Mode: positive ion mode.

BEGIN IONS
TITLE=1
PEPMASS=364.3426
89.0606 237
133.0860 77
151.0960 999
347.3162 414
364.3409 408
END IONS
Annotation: Likely 2-[2-(2-tetradecoxyethoxy)ethoxy]ethanol, CCCCCCCCCCCCCCOCCOCCOCCO or a close isomer (C20H42O4, [M+NH4]+). Estimated probability 0.72. Observed at 2.7 min.
Chance of each structure for C20H42O4 [M+NH4]+: 2-[2-(2-tetradecoxyethoxy)ethoxy]ethanol, CCCCCCCCCCCCCCOCCOCCOCCO (0.72) | not listed (0.28)
Fragment ions: m/z 151.0960 C6H15O4+ | m/z 347.3162 C20H43O4+ (NH3 lost) | m/z 364.3409 C20H46NO4+ (precursor)

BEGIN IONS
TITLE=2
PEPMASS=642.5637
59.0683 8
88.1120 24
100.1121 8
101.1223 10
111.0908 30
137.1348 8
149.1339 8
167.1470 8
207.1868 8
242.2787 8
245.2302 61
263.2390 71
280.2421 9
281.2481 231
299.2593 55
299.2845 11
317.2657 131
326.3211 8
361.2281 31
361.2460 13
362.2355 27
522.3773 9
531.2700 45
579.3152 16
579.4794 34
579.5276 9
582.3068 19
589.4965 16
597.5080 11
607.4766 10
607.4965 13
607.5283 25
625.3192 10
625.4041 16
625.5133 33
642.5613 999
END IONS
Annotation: Precursor loses H2O + NH3 to 607.5283. Small ions: 88.1120 C5H14N+. Observed at 2.9 min.

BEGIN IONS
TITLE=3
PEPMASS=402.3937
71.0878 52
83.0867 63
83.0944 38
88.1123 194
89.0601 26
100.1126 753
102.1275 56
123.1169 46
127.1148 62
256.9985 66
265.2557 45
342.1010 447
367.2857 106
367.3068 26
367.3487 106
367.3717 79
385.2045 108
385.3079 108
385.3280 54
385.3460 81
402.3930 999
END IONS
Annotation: Tentative composition C24H52NO3+. Observed at 2.8 min.

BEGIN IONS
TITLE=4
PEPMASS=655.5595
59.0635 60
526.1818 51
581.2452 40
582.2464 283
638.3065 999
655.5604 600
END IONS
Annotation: Tentative composition C38H75N2O6+. This ion alone may not settle the call. Much of the strong signal is not assigned to this ion. Observed at 2.8 min.

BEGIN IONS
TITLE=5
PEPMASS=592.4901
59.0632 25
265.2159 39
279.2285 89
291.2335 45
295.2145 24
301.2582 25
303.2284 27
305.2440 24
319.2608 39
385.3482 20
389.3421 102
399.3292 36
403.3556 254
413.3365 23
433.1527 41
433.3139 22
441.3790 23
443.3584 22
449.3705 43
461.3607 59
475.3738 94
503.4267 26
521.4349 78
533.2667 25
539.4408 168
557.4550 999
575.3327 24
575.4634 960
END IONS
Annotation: Precursor loses NH3 to 575.4634, H2O + NH3 to 557.4550. Tentative formulas, best first: C34H67NNaO5+ 0.13. Observed at 2.7 min.

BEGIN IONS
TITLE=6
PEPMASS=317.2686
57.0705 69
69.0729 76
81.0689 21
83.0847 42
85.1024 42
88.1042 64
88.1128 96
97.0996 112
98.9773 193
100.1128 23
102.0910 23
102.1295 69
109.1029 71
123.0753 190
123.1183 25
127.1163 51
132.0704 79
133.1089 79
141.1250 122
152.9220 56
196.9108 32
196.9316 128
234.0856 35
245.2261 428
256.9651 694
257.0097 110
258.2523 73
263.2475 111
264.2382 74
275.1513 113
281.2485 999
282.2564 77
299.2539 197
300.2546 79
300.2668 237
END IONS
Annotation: C18H37O4+; most likely C18H36O4 as [M+H]+. No structure assigned. Observed at 2.9 min.

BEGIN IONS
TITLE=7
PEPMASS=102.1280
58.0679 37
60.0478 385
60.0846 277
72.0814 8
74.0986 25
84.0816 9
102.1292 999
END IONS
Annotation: Tentative composition C6H16N+. Observed at 2.9 min.

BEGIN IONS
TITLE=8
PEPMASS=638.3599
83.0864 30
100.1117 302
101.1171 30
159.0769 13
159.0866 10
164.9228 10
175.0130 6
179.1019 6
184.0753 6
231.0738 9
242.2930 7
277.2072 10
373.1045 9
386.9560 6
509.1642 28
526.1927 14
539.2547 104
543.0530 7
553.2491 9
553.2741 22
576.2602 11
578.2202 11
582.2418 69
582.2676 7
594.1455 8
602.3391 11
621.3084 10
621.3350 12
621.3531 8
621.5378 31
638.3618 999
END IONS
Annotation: Small ions: 100.1117 C6H14N+, 83.0864 C6H11+. Observed at 2.9 min.

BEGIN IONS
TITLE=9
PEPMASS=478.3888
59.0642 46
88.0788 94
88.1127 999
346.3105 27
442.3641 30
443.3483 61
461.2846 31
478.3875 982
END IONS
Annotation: Ion formula C29H52NO4+; adduct and structure open. This scan alone may not settle the call. Estimated probability 0.95. Observed at 2.8 min.
Fragment ions: m/z 88.1127 C5H14N+ | m/z 478.3875 C29H52NO4+ (precursor)

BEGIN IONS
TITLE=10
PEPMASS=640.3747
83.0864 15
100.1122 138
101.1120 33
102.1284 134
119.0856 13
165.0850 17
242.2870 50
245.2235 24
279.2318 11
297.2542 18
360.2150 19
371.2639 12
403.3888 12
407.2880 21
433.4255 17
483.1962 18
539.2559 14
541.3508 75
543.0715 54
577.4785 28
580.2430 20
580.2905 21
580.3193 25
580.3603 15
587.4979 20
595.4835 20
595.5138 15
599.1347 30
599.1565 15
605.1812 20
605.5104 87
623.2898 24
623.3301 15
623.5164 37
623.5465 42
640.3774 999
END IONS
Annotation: Small ions: 119.0856 C9H11+, 102.1284 C6H16N+, 100.1122 C6H14N+, 83.0864 C6H11+. Observed at 2.9 min.

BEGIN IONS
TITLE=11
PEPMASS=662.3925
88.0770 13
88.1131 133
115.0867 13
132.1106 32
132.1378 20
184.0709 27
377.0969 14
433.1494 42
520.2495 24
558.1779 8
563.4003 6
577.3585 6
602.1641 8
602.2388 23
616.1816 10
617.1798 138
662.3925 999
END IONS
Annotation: Small ions: 132.1378 C7H18NO+, 115.0867 C5H11N2O+. Observed at 2.9 min.

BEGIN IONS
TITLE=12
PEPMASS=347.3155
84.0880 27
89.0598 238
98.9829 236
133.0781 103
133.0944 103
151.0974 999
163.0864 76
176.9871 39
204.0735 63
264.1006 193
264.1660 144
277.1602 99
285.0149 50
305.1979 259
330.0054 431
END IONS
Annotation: Tentatively 2-[2-(2-tetradecoxyethoxy)ethoxy]ethanol, CCCCCCCCCCCCCCOCCOCCOCCO or a related isomer (C20H42O4, [M+H]+). Observed at 2.7 min.

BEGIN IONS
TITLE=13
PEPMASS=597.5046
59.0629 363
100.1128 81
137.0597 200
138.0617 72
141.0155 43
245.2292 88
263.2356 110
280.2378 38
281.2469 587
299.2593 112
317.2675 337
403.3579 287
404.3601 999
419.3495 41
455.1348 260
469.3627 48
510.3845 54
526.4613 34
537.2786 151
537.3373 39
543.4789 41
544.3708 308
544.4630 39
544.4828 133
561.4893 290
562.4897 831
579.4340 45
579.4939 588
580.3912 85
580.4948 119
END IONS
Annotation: Precursor loses H2O to 579.4939. Small ions: 100.1128 C6H14N+. Observed at 2.8 min.

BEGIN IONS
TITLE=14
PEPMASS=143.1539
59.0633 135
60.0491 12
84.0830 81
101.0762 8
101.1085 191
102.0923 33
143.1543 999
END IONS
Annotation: Tentative composition C8H19N2+. This ion alone may not settle the call. Observed at 3.0 min.

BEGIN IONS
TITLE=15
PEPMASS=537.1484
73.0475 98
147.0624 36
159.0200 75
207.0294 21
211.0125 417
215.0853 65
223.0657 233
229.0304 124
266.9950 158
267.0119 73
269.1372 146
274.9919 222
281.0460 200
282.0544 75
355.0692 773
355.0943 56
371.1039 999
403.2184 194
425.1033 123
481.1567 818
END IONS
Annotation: Reads as siloxane background ion. This scan alone may not settle the call. Estimated probability 0.93. Observed at 2.9 min.

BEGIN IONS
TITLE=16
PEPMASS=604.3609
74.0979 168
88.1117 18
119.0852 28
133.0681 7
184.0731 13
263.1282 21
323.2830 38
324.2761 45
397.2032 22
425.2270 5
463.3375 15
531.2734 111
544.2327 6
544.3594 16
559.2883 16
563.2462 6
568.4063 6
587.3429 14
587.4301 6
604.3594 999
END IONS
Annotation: Small ions: 119.0852 C9H11+, 88.1117 C5H14N+. Observed at 2.8 min.

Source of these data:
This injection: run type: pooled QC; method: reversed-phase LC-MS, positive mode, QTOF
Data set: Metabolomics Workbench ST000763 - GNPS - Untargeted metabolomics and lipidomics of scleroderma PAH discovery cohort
